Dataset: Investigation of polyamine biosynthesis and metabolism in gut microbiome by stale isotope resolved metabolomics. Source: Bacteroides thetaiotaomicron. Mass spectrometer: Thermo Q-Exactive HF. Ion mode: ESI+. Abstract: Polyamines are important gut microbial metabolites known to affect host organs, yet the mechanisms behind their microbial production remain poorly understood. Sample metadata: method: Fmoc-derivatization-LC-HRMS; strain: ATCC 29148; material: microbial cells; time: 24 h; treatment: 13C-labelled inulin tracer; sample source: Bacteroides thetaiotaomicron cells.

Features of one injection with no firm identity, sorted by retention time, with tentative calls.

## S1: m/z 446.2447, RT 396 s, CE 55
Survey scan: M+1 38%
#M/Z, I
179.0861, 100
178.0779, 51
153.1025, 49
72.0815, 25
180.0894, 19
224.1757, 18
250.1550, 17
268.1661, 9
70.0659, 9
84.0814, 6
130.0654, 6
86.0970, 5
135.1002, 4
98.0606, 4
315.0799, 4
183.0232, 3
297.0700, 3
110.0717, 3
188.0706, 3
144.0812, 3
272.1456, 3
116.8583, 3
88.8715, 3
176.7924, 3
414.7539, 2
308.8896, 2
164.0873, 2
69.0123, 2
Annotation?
Small ions: 153.1025 C8H13N2O+, 84.0814 C5H10N+, 72.0815 C4H10N+.

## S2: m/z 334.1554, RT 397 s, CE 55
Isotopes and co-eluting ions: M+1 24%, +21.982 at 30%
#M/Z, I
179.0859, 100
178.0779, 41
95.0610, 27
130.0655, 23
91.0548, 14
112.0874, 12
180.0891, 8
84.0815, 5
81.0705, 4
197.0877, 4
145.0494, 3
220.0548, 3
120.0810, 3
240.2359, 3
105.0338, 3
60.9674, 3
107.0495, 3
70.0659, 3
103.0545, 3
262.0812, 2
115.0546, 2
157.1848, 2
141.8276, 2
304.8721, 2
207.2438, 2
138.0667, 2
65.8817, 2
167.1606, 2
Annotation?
Ion formula probably C20H20N3O2+. Estimated probability 0.66.
Structure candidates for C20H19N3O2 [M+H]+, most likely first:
O=C(NCCc1cnc[nH]1)OCC1c2ccccc2-c2ccccc21: 0.45
none of these: 0.55

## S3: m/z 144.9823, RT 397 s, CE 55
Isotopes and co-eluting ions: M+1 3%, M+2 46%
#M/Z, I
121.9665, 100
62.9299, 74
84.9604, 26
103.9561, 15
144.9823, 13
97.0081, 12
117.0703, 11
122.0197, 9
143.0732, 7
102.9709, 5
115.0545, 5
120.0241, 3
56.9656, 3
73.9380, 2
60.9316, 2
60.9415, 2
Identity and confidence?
Reads as inorganic or metal-containing ion. Estimated probability 0.80.

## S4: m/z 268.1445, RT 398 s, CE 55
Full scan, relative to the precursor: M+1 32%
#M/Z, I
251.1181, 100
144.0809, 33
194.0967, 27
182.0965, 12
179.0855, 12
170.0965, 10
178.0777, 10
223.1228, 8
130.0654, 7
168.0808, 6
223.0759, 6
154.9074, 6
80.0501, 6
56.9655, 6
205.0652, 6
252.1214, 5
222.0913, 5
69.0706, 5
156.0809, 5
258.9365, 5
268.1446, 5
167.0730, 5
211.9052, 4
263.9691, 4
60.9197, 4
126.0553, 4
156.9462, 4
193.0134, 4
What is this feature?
Precursor loses NH3 to 251.1181. Fragment formulas: 251.1181 C16H15N2O+, 194.0967 C14H12N+, 144.0809 C10H10N+. Ion C16H18N3O+, likely [M+H]+ of C16H17N3O; structure open. Estimated probability 0.73.
Structure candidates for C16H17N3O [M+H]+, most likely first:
NC(=O)C1=CN2CCc3c([nH]c4ccccc34)C2CC1 (in silico): 0.05
CN1CC(C(N)=O)=CC2c3cccc4[nH]cc(c34)CC21: 0.05
none of these: 0.90

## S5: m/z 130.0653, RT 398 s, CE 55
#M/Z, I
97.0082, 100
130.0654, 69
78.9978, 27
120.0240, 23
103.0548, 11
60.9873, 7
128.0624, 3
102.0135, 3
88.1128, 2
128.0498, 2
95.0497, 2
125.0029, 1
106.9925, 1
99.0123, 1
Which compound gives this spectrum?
Ion formula C9H8N+; adduct and structure open. Much of the strong signal is not assigned to this ion. The spectrum may be mixed.

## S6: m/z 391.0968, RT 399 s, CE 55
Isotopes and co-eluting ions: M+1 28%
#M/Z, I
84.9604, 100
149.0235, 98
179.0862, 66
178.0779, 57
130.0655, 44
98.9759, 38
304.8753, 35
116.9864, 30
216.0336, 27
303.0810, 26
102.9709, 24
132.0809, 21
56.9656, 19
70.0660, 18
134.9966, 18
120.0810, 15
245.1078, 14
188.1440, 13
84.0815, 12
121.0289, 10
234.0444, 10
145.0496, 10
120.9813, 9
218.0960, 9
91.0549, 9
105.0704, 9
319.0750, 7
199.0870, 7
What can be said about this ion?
Small ions: 149.0235 C8H5O3+, 132.0809 C9H10N+, 130.0655 C9H8N+.

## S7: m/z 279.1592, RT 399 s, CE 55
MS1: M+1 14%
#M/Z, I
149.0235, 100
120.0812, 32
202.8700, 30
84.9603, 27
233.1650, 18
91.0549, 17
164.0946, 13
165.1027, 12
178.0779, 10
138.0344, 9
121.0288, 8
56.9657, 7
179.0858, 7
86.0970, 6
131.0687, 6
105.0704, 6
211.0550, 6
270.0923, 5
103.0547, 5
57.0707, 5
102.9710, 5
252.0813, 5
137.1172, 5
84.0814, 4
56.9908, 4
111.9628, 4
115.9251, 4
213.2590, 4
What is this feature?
Small ions: 149.0235 C8H5O3+, 120.0812 C8H10N+, 91.0549 C7H7+.

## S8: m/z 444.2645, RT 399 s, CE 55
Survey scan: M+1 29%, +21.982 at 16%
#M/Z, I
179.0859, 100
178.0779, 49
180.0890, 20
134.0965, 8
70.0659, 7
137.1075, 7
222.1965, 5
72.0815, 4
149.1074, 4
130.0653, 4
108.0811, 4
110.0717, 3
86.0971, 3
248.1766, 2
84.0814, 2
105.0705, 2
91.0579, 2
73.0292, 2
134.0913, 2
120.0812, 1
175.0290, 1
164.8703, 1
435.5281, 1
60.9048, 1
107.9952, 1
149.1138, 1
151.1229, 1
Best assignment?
Candidate ion formulas, none certain: C28H34N3O2+ 0.76. The first would be C28H33N3O2 as [M+H]+. Assuming C28H34N3O2+: fragment formulas: 179.0859 C14H11+, 137.1075 C8H13N2+, 134.0965 C9H12N+, 70.0659 C4H8N+.

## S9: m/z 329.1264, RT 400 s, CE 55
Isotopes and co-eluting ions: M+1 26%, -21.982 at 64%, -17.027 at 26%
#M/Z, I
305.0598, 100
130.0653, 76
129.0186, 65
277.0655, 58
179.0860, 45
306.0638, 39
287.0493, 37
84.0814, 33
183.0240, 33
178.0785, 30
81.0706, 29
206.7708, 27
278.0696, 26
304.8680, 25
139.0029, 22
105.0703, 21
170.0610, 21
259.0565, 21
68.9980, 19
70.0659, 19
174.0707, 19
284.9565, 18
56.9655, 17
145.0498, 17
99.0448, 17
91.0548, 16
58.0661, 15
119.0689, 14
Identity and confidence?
Small ions: 130.0653 C9H8N+, 129.0186 C5H5O4+, 84.0814 C5H10N+.

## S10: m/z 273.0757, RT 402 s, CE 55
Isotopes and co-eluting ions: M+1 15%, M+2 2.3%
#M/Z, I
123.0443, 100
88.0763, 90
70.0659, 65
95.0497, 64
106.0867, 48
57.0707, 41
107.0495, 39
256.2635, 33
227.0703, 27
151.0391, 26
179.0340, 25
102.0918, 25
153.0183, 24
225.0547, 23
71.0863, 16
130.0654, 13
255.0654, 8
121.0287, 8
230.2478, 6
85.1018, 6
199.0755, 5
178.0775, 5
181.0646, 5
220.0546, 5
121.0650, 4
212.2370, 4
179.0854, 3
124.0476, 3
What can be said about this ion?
Precursor loses CH2O2 to 227.0703. Small ions: 123.0443 C7H7O2+, 88.0763 C4H10NO+, 70.0659 C4H8N+.

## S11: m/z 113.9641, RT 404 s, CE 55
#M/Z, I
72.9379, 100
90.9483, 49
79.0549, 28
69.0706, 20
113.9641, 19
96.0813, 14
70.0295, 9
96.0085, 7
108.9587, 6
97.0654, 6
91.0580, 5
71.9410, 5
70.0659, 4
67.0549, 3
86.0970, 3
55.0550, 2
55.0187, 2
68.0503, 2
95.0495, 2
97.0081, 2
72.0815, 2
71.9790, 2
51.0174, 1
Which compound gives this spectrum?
Probably not a sample metabolite as such: iron adduct ion, FeC2H4NO+. Estimated probability 0.97. The spectrum may be mixed.

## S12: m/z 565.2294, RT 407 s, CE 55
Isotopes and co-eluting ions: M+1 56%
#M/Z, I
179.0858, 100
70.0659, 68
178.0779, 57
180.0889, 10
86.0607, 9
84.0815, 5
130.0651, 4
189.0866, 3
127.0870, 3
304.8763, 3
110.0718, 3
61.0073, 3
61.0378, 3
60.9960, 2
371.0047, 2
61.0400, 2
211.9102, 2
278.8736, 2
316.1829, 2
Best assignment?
Fragments: 179.0858 C14H11+, 70.0659 C4H8N+. Ion formula probably C29H33N4O8+. Estimated probability 0.78.

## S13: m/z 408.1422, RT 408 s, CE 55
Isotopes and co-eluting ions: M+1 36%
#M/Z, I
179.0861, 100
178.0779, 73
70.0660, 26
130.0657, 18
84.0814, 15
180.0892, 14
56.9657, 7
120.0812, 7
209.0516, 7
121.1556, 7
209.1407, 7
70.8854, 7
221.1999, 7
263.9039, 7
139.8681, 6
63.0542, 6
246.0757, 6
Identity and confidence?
Small ions: 130.0657 C9H8N+, 120.0812 C8H10N+, 84.0814 C5H10N+.

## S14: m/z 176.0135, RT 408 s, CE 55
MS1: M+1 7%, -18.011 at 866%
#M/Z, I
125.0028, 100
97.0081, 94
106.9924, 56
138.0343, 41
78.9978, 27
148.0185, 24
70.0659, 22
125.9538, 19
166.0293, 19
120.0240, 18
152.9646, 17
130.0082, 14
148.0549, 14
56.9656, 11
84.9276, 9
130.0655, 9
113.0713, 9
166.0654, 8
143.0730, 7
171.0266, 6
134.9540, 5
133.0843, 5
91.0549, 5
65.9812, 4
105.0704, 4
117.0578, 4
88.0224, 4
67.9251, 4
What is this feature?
Precursor loses CO to 148.0185, CH2O2 to 130.0082.

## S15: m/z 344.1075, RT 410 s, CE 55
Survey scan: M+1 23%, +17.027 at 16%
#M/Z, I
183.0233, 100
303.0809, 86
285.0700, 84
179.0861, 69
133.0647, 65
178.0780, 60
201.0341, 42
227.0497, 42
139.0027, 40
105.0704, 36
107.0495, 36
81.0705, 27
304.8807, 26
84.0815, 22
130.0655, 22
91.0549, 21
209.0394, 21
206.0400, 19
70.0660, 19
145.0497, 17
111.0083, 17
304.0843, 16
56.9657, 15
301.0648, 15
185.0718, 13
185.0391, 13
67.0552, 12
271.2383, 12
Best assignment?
Small ions: 107.0495 C7H7O+, 105.0704 C8H9+, 81.0705 C6H9+.
